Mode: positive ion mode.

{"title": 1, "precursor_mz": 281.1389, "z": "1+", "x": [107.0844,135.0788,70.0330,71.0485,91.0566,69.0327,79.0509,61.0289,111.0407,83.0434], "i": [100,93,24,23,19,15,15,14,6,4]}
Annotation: Best ion formula, uncertain: C15H21O5+. A better scan would help confirm this. RT 25.7 min.
Peaks:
107.0844 C8H11+
71.0485 C4H7O+
69.0327 C4H5O+
61.0289 C2H5O2+

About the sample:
Sample origin: Vibrio cholerae
Acquired on: 6530A Q-TOF LC/MS
Strain: O1 El Tor A1552 smooth variant
Medium: Lysogeny Broth
Title: Vibrio cholerae in planktonic and biofilm growth modes exposed to Ag nanoparticles
